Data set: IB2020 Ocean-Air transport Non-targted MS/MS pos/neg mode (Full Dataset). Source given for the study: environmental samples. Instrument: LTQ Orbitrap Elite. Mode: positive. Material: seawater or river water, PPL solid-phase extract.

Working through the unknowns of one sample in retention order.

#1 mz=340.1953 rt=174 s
STRONG [20-100%]: 133.0851 [C6H13O3+] 145.0487 [C6H9O4+ (C8H21NO4 lost)] 195.1218 [C8H19O5+ (C6H11NO3 lost)] 277.1272 [C12H21O7+ (C2H9NO lost)] 322.1268 | MEDIUM [5-20%]: 89.0590 [C4H9O2+] 103.0381 [C4H7O3+] 189.0752 233.0995 276.1218 304.1163 322.0906 322.1949 323.1277
Call: Composition C14H30NO8+; not identified further. This scan alone may not settle the call. Estimated probability 0.98.

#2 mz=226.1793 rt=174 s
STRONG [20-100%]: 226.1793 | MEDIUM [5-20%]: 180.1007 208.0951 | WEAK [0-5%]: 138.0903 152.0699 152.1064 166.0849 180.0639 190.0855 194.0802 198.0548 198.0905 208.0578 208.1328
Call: By mass alone: 152.1064 C9H14NO+, 138.0903 C8H12NO+.

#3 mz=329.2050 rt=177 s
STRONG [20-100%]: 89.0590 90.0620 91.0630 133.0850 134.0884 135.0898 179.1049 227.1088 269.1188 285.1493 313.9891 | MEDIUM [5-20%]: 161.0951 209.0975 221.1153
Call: By mass alone: 133.0850 C6H13O3+, 89.0590 C4H9O2+. Commonly read as 133.0850 (polyethylene glycol unit), 89.0590 (polyethylene glycol unit), though other structures fit.

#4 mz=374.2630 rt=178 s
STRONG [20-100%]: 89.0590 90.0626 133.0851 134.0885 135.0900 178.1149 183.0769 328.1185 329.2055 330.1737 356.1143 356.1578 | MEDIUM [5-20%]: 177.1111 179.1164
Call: Mass differences fit C2H7N to 329.2055. By mass alone: 133.0851 C6H13O3+, 89.0590 C4H9O2+. Commonly read as 133.0851 (polyethylene glycol unit), 89.0590 (polyethylene glycol unit), though other structures fit.

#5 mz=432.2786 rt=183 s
STRONG [20-100%]: 87.0434 [C4H7O2+] 131.0696 [C6H11O3+] 133.0853 [C6H13O3+] | MEDIUM [5-20%]: 89.0590 [C4H9O2+] 113.0589 [C6H9O2+] 157.0853 [C8H13O3+] 175.0958 [C8H15O4+] 177.1111 [C8H17O4+] 219.1217 [C10H19O5+] 414.1609 415.1461 | WEAK [0-5%]: 117.0901 [C6H13O2+] 387.1510 414.1207
Call: [M+NH4]+ of C18H38O10; probably Nonaethylene glycol, OCCOCCOCCOCCOCCOCCOCCOCCOCCO or a near isomer. Estimated probability 0.80.
Chance of each structure for C18H38O10 [M+NH4]+: Nonaethylene glycol, OCCOCCOCCOCCOCCOCCOCCOCCOCCO (39%); other (61%)

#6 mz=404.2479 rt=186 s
STRONG [20-100%]: 87.0435 [C4H7O2+] 131.0696 [C6H11O3+] 386.1229 386.1648 404.2419 [C16H38NO10+ precursor] | MEDIUM [5-20%]: 89.0591 [C4H9O2+] 113.0588 [C6H9O2+] 133.0854 [C6H13O3+] 175.0963 [C8H15O4+] 358.1286 358.1665 360.1868 376.1403 387.1529
Call: Ion formula probably C16H38NO10+. This ion alone may not settle the call. Estimated probability 0.70.

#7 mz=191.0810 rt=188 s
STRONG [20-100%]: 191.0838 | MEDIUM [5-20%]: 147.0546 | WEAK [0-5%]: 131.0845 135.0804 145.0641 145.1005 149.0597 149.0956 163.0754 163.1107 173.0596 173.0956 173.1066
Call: Unknown.

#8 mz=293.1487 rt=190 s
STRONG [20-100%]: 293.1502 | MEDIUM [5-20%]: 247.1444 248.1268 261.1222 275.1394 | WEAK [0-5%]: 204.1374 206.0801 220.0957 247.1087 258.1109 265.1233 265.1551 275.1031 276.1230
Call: Mass differences fit CH4O to 261.1222, CH3NO to 248.1268.

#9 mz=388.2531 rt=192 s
STRONG [20-100%]: 89.0590 [C4H9O2+] 133.0851 [C6H13O3+] 177.1111 [C8H17O4+] | MEDIUM [5-20%]: 371.2254 [C16H35O9+ (NH3 lost)] | WEAK [0-5%]: 87.0433 107.0691 283.1729 327.1989 [C14H31O8+ (C2H7NO lost)]
Call: [M+NH4]+ of C16H34O9, probably Octaethylene glycol, OCCOCCOCCOCCOCCOCCOCCOCCO. Estimated probability 0.90.
Chance of each structure for C16H34O9 [M+NH4]+: Octaethylene glycol, OCCOCCOCCOCCOCCOCCOCCOCCO (90%); other (10%)

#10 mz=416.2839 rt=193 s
STRONG [20-100%]: 89.0590 [C4H9O2+] 133.0852 [C6H13O3+] 177.1113 [C8H17O4+] | MEDIUM [5-20%]: 134.0885 371.2256 [C16H35O9+ (C2H7N lost)] | WEAK [0-5%]: 90.0623 221.1374 283.1738 [C12H27O7+ (C6H15NO2 lost)] 327.1999 [C14H31O8+ (C4H11NO lost)] 372.2290
Call: C18H42NO9+; most likely C18H38O9 as [M+NH4]+. No structure assigned. Estimated probability 0.84.
Chance of each structure for C18H38O9 [M+NH4]+: 3,6,9,12,15,18,21,24-octaoxahexacosan-1-ol, CCOCCOCCOCCOCCOCCOCCOCCOCCO (41%); other (59%)

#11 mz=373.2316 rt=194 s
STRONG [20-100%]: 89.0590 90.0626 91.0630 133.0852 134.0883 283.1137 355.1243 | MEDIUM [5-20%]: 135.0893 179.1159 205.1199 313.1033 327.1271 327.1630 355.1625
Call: By mass alone: 133.0852 C6H13O3+, 89.0590 C4H9O2+. Commonly read as 133.0852 (polyethylene glycol unit), 89.0590 (polyethylene glycol unit), though other structures fit.

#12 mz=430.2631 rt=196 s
STRONG [20-100%]: 87.0435 [C4H7O2+] 89.0592 [C4H9O2+] 103.0384 [C4H7O3+] 131.0698 [C6H11O3+] 133.0854 [C6H13O3+] 177.1115 [C8H17O4+] | MEDIUM [5-20%]: 134.0886 147.0646 [C6H11O4+] 163.0958 [C7H15O4+] 175.0959 [C8H15O4+] 191.0909 [C8H15O5+] 207.1220 [C9H19O5+] 235.1169 [C10H19O6+ (C8H21NO4 lost)] 385.2061
Call: Tentatively CCOC(=O)COCCOCCOCCOCCOCCOCCOCCO (C18H36O10, [M+NH4]+). Estimated probability 0.68.
Chance of each structure for C18H36O10 [M+NH4]+: CCOC(=O)COCCOCCOCCOCCOCCOCCOCCO (68%); COC(=O)CCOCCOCCOCCOCCOCCOCCOCCO (5%); other (27%)

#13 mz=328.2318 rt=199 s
STRONG [20-100%]: 87.0434 [C4H7O2+] 131.0695 [C6H11O3+ (C8H23NO4 lost)] 219.1215 | MEDIUM [5-20%]: 220.1250 237.1314 264.1791 [C12H26NO5+ (C2H8O2 lost)] 310.1253 | WEAK [0-5%]: 88.0465 132.0730 283.1318 311.1300
Call: C14H34NO7+; most likely C14H30O7 as [M+NH4]+. No structure assigned. This scan alone may not settle the call. Estimated probability 0.74.

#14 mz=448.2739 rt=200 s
STRONG [20-100%]: 87.0434 [C4H7O2+] 89.0590 [C4H9O2+] 131.0695 [C6H11O3+] | MEDIUM [5-20%]: 113.0590 [C6H9O2+] 133.0852 [C6H13O3+] 175.0954 [C8H15O4+] 177.1114 [C8H17O4+] 402.1549 430.1491 | WEAK [0-5%]: 73.0279 117.0903 [C6H13O2+] 157.0852 [C8H13O3+] 219.1208 384.1430
Call: Ion formula probably C18H42NO11+. Estimated probability 0.66.

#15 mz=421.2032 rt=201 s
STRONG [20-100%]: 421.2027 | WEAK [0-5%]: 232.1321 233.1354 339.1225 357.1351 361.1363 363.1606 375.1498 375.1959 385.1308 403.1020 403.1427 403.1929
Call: Ion formula probably C17H34NaO10+. This ion alone may not settle the call.
